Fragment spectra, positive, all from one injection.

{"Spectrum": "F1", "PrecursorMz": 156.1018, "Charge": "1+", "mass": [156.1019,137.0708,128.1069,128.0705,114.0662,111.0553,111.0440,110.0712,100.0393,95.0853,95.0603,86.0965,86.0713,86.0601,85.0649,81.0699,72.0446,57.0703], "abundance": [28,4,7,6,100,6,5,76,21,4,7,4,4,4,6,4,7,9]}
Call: Composition C8H14NO2+; not identified further. RT = 91 s

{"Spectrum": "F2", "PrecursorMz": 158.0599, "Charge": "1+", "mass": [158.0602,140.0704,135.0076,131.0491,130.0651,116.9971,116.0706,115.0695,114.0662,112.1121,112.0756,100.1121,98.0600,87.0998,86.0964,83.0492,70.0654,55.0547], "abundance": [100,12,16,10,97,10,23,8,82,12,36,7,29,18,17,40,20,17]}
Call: Ion formula probably C10H8NO+. RT = 134 s

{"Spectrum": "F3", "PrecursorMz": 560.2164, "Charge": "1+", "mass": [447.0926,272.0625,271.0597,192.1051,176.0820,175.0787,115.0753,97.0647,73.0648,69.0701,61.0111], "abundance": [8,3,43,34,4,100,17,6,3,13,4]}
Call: Low-mass fragments fit 115.0753 C6H11O2+, 97.0647 C6H9O+, 69.0701 C5H9+. Formula candidates: C25H38NO11S+, score 0.19. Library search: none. RT = 114 s

{"Spectrum": "F4", "PrecursorMz": 214.1547, "Charge": "1+", "mass": [198.0915,196.1329,196.0966,169.0972,168.1019,155.0702,154.0862,151.0754,141.0658,137.0599,133.0645,123.0804,105.0697,95.0855,93.0699,72.0810,70.0654,61.0400], "abundance": [13,12,9,100,8,12,11,25,7,14,7,9,8,8,7,17,8,9], "label": ["","","","C8H13N2O2+","C9H14NO2+","","C8H12NO2+","","C6H9N2O2+","","","C8H11O+","C8H9+","C7H11+","C7H9+","C4H10N+","C4H8N+",""]}
Call: Ion formula probably C10H20N3O2+. RT = 69 s

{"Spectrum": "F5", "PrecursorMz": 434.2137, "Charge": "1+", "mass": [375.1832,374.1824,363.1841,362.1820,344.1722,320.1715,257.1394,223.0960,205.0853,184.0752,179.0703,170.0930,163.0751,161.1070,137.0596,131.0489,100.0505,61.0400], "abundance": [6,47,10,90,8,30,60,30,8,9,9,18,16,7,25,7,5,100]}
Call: Low-mass fragments fit 161.1070 C10H13N2+, 100.0505 C3H6N3O+. No formula scored well. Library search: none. RT = 100 s

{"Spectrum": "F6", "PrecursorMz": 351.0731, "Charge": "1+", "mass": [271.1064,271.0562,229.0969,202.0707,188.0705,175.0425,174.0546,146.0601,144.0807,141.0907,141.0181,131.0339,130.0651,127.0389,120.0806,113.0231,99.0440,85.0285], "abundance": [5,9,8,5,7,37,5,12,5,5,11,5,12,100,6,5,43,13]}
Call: Low-mass fragments fit 144.0807 C10H10N+, 141.0181 C6H5O4+, 130.0651 C9H8N+, 127.0389 C6H7O3+, 120.0806 C8H10N+, 113.0231 C5H5O3+, 99.0440 C5H7O2+, 85.0285 C4H5O2+. No formula scored well. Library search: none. RT = 79 s

{"Spectrum": "F7", "PrecursorMz": 214.1439, "Charge": "1+", "mass": [214.1434,198.0912,196.1331,196.0965,184.1332,178.1220,169.0976,168.1017,168.0480,155.0703,151.0755,137.0598,134.0600,126.0912,111.0801,93.0698,72.0810,70.0654], "abundance": [53,100,39,18,22,17,39,18,24,56,23,30,70,20,14,43,35,18], "label": ["C11H20NO3+ precursor","","C11H18NO2+","","C10H18NO2+","C11H16NO+","","C9H14NO2+","","C8H11O3+","C9H11O2+","C8H9O2+","C8H8NO+","C7H12NO+","C7H11O+","C7H9+","C4H10N+","C4H8N+"]}
Call: Composition C11H20NO3+; not identified further. RT = 80 s

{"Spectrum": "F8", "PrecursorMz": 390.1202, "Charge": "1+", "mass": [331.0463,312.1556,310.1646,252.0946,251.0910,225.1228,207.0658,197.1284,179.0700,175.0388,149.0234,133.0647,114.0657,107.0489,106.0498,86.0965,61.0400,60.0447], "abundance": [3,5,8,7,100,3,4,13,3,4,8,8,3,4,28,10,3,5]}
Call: Low-mass fragments fit 106.0498 C3H8NO3+, 86.0965 C5H12N+. No formula scored well. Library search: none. RT = 66 s

{"Spectrum": "F9", "PrecursorMz": 205.0969, "Charge": "1+", "mass": [205.0974,188.0705,188.0346,178.0498,177.1027,163.0027,160.0755,160.0393,159.0918,146.0600,144.0807,132.0807,132.0443,123.0804,118.0650,84.9597,61.0400,60.0448], "abundance": [26,100,18,55,9,16,10,35,10,97,14,14,30,17,11,9,18,13], "label": ["C11H13N2O2+ precursor","C11H10NO2+","","","C10H13N2O+","","C10H10NO+","C9H6NO2+","C10H11N2+ tryptophan immonium","C9H8NO+","C10H10N+","C9H10N+","C8H6NO+","C8H11O+","C8H8N+","","","C2H6NO+"]}
Call: Likely Tryptophan, NC(Cc1c[nH]c2ccccc12)C(=O)O (C11H12N2O2, [M+H]+). Likely class: Indoles and derivatives. RT = 79 s.
Chance of each structure for C11H12N2O2 [M+H]+: Tryptophan, NC(Cc1c[nH]c2ccccc12)C(=O)O (80%) | something else (20%)

{"Spectrum": "F10", "PrecursorMz": 328.2328, "Charge": "1+", "mass": [283.1745,265.1280,177.1122,164.0195,163.0965,153.1021,152.0705,147.0654,135.0915,133.0858,130.0500,105.0370,103.0753,103.0389,89.0597,87.0441,86.0965,59.0496], "abundance": [62,17,20,12,9,8,17,7,14,60,10,14,17,100,95,14,54,9], "label": ["C12H27O7+","","C8H17O4+","","C7H15O4+","","C8H10NO2+","C6H11O4+","","C6H13O3+","","","C5H11O2+","C4H7O3+","C4H9O2+","C4H7O2+","","C3H7O+"]}
Call: Ion formula probably C14H34NO7+. Likely class: Organooxygen compounds. RT = 85 s

{"Spectrum": "F11", "PrecursorMz": 166.0863, "Charge": "1+", "mass": [166.0863,149.1076,149.0711,142.0610,139.0865,138.0546,124.0506,123.0915,121.1010,121.0760,120.0807,119.0854,108.0443,107.0854,107.0491,93.0698,80.0496,79.0543], "abundance": [18,10,4,6,35,6,11,14,6,11,100,5,9,10,4,10,8,6], "label": ["C9H12NO2+ precursor","","","","","C7H8NO2+","","","","","C8H10N+","","C6H6NO+","C8H11+","C7H7O+","C7H9+","C5H6N+","C6H7+"]}
Call: Composition C9H12NO2+; not identified further. RT = 94 s.
Chance of each structure: Cinnamic acid, O=C(O)C=Cc1ccccc1 as [M+NH4]+ (22%) | Phenylalanine, NC(Cc1ccccc1)C(=O)O as [M+H]+ (5%) | something else (73%)

{"Spectrum": "F12", "PrecursorMz": 252.0863, "Charge": "1+", "mass": [237.0865,209.0920,206.0811,188.0706,182.0808,178.0580,177.0546,165.0545,149.0597,146.0600,145.0283,137.0600,136.0756,133.1009,120.0807,117.0334,114.0661,59.0496], "abundance": [5,2,20,7,2,4,100,2,3,5,42,2,5,2,23,4,2,3], "label": ["","","C11H12NO3+","C11H10NO2+","","","C10H9O3+","","","C9H8NO+","C9H5O2+","","C8H10NO+","","C8H10N+","C8H5O+","",""]}
Call: Tentatively N-feruloylglycine, COc1cc(C=CC(=O)NCC(=O)O)ccc1O or a related isomer (C12H13NO5, [M+H]+). RT = 148 s.
Chance of each structure for C12H13NO5 [M+H]+: N-feruloylglycine, COc1cc(C=CC(=O)NCC(=O)O)ccc1O (29%) | something else (71%)

{"Spectrum": "F13", "PrecursorMz": 237.1597, "Charge": "1+", "mass": [237.1601,220.0978,219.0772,219.0512,194.1174,173.0627,134.0963,127.0571,120.0654,116.0705,114.0662,113.0418,108.0807,102.0551,98.0600,91.0541,74.0602,61.0400], "abundance": [100,17,17,27,22,59,84,15,14,36,22,34,87,25,19,29,20,45], "label": ["C13H21N2O2+ precursor","","","","C11H16NO2+","","C9H12N+","","","C5H10NO2+","","","C7H10N+","C4H8NO2+","C5H8NO+","C7H7+","C3H8NO+",""]}
Call: Ion formula probably C13H21N2O2+. RT = 103 s

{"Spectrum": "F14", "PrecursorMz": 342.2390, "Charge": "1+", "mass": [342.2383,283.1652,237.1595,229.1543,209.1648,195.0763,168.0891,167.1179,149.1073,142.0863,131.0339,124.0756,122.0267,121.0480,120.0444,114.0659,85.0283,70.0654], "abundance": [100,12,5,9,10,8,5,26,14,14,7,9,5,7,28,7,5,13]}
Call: Neutral losses: C3H9N to 283.1652. Low-mass fragments fit 167.1179 C9H15N2O+, 149.1073 C9H13N2+, 142.0863 C7H12NO2+, 131.0339 C5H7O4+, 124.0756 C7H10NO+, 114.0659 C4H8N3O+, 85.0283 C4H5O2+, 70.0654 C4H8N+. No formula scored well. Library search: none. RT = 111 s

{"Spectrum": "F15", "PrecursorMz": 431.1183, "Charge": "1+", "mass": [330.0064,311.9955,266.0451,255.0859,248.0345,237.0755,224.0234,195.0652,190.0498,177.0548,167.0705,141.0185,129.0545,128.0424,127.0389,86.0963,85.0285,61.0400], "abundance": [14,4,6,16,6,3,12,27,4,2,7,7,68,4,100,3,7,4], "label": ["","","","C12H15O6+","","","","C10H11O4+","","","C9H11O3+","C6H5O4+","C6H9O3+","","C6H7O3+","","C4H5O2+",""]}
Call: Ion formula probably C18H23O12+. RT = 68 s

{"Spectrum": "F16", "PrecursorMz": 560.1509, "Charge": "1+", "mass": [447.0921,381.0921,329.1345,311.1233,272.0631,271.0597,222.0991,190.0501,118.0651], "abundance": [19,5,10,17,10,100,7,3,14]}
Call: Low-mass fragments fit 118.0651 C8H8N+. Formula candidates: C25H26N3O12+, score 0.41. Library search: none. RT = 77 s

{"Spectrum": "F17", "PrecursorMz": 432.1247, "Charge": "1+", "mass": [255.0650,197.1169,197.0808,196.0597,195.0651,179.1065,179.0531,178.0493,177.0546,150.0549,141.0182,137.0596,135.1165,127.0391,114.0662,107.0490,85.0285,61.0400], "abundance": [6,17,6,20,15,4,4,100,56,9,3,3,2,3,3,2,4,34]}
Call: Formula candidates: C16H22N3O11+, score 0.77. Top candidate: [M+H]+ of C16H21N3O11. Under C16H22N3O11+: main product ions: 255.0650 C15H11O4+, 197.1169 C11H17O3+, 197.0808 C10H13O4+, 196.0597 C9H10NO4+, 195.0651 C10H11O4+, 178.0493 C9H8NO3+, 177.0546 C10H9O3+, 150.0549 C8H8NO2+. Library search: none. RT = 142 s

{"Spectrum": "F18", "PrecursorMz": 265.1544, "Charge": "1+", "mass": [265.1546,248.0547,207.1130,205.0240,188.0705,181.0134,180.1017,178.0495,166.0498,163.1225,163.0026,144.9921,136.0757,130.0500,86.0601,84.9598,84.0809,61.0401], "abundance": [56,26,14,12,11,12,31,12,42,16,100,39,19,32,27,16,20,17], "label": ["C14H21N2O3+ precursor","","C11H15N2O2+","","C11H10NO2+","","C10H14NO2+","C9H8NO3+","C8H8NO3+","C10H15N2+","","","C8H10NO+","C5H8NO3+","C4H8NO+","","C5H10N+",""]}
Call: Composition C14H21N2O3+; not identified further. Another ion of the same compound would help confirm this. RT = 72 s

{"Spectrum": "F19", "PrecursorMz": 260.2329, "Charge": "1+", "mass": [218.0481,216.1788,215.1754,214.0535,202.0167,189.0906,172.0425,161.0961,159.1492,158.1175,156.0113,142.1226,102.0549,97.0284,86.0965,86.0319,85.0285,61.0399], "abundance": [11,7,100,6,41,7,10,10,72,17,9,51,6,9,62,8,19,7], "label": ["","","C11H23N2O2+","","","","","","C8H19N2O+","C8H16NO2+","","C8H16NO+","C4H8NO2+","C5H5O2+","C5H12N+","","C4H5O2+",""]}
Call: Ion C13H30N3O2+, likely [M+NH4]+ of C13H26N2O2; structure open. RT = 126 s

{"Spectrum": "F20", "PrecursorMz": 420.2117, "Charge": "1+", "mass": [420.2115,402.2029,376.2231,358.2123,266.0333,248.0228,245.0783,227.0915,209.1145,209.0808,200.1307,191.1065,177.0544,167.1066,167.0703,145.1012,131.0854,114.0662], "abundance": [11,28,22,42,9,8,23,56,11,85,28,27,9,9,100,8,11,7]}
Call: Neutral losses: CO2 to 376.2231. Formula candidates: C17H36NNaO7P+, score 0.81; C21H30N3O6+, score 0.12. Top candidate: [M+Na]+ of C17H36NO7P. Under C17H36NNaO7P+: main product ions: 402.2029 C17H34NNaO6P+, 376.2231 C16H36NNaO5P+, 358.2123 C16H34NNaO4P+, 245.0783 C7H18O7P+, 209.1145 C10H18NaO3+, 209.0808 C11H13O4+, 191.1065 C12H15O2+, 177.0544 C10H9O3+, 167.1066 C10H15O2+, 167.0703 C9H11O3+, 145.1012 C11H13+, 131.0854 C10H11+. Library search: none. RT = 138 s

{"Spectrum": "F21", "PrecursorMz": 194.1648, "Charge": "1+", "mass": [194.1654,177.1385,177.0541,175.1229,166.0861,152.0705,149.0710,145.0283,138.0549,135.0441,122.0599,120.0444,110.0599,106.0652,105.0334,91.0541,89.0598,70.0654], "abundance": [23,100,16,14,8,10,15,12,9,22,8,17,9,10,10,9,9,10], "label": ["C11H20N3+ precursor","C11H17N2+","","","","","","","","","","","","C7H8N+","","C7H7+","","C4H8N+"]}
Call: Ion formula probably C11H20N3+. RT = 100 s

{"Spectrum": "F22", "PrecursorMz": 267.1317, "Charge": "1+", "mass": [267.1315,250.1046,207.1000,169.0583,152.0318,151.0479,148.1119,148.0603,136.0757,131.0534,130.0645,130.0499,121.0646,102.0549,92.0575,91.0542,85.0285,84.0444], "abundance": [100,15,4,19,14,13,7,20,7,11,15,66,6,13,4,27,9,26], "label": ["C11H20N2NaO4+ precursor","C11H17NNaO4+","C10H16NaO3+","C5H10N2NaO3+","C5H7NNaO3+","C5H8N2NaO2+","C10H14N+","C5H10NO4+","C8H10NO+","","C9H8N+","C5H8NO3+","C8H9O+","C4H8NO2+","","C7H7+","C4H5O2+","C4H6NO+"]}
Call: Tentatively isocaproylglutamine, CC(C)CCC(=O)NC(CCC(N)=O)C(=O)O or a related isomer (C11H20N2O4, [M+Na]+). Likely class: Carboxylic acids and derivatives. RT = 135 s.
Chance of each structure for C11H20N2O4 [M+Na]+: hexanoylglutamine, CCCCCC(=O)NC(CCC(N)=O)C(=O)O (11%) | isocaproylglutamine, CC(C)CCC(=O)NC(CCC(N)=O)C(=O)O (5%) | something else (84%)

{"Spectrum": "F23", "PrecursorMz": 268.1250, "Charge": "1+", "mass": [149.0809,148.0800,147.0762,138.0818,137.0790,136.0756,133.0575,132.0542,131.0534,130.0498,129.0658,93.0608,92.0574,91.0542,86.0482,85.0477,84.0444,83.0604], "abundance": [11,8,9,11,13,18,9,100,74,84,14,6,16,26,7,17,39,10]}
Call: Low-mass fragments fit 149.0809 C6H13O4+, 147.0762 C5H11N2O3+, 130.0498 C5H8NO3+, 129.0658 C5H9N2O2+, 84.0444 C4H6NO+, 83.0604 C4H7N2+. No formula scored well. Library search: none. RT = 89 s

{"Spectrum": "F24", "PrecursorMz": 304.2113, "Charge": "1+", "mass": [304.2104,243.1337,227.1276,197.1284,158.0601,147.0763,143.1066,132.1019,131.0685,130.0650,130.0504,129.0656,125.0960,97.1012,86.0965,85.0284,84.0444,83.0856], "abundance": [16,6,5,9,11,17,6,8,7,100,25,14,6,6,10,31,17,5], "label": ["C15H30NO5+ precursor","","C12H19O4+","","","","C8H15O2+","C6H14NO2+","","C9H8N+","C5H8NO3+","","C8H13O+","C7H13+","C5H12N+","C4H5O2+","C4H6NO+","C6H11+"]}
Call: Probably CAR 8:0;O, C15H29NO5, as [M+H]+. RT = 130 s

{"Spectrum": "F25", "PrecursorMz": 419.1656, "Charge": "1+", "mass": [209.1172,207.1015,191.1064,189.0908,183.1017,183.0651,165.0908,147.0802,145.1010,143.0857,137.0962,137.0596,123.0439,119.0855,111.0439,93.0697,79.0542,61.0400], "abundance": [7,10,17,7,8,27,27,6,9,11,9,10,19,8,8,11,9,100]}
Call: Formula candidates: C17H27N2O10+, score 0.85. Top candidate: [M+H]+ of C17H26N2O10. Under C17H27N2O10+: assigned ions: 209.1172 C12H17O3+, 207.1015 C12H15O3+, 191.1064 C12H15O2+, 189.0908 C12H13O2+, 183.1017 C10H15O3+, 183.0651 C9H11O4+, 165.0908 C10H13O2+, 147.0802 C10H11O+, 145.1010 C11H13+, 143.0857 C11H11+, 137.0962 C9H13O+, 137.0596 C8H9O2+, 123.0439 C7H7O2+, 119.0855 C9H11+, 111.0439 C6H7O2+, 93.0697 C7H9+, 79.0542 C6H7+. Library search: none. RT = 110 s

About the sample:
Species: Homo sapiens
Acquired on: Q Exactive
Preparation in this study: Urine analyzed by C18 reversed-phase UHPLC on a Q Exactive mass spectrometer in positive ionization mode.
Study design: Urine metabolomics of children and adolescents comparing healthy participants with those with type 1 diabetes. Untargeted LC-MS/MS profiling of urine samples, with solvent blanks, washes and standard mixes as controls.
Material: urine
Clinical group: type 1 diabetes
Method: C18 RP-UHPLC positive mode, Q Exactive
Study: SEED Grants - - Urine
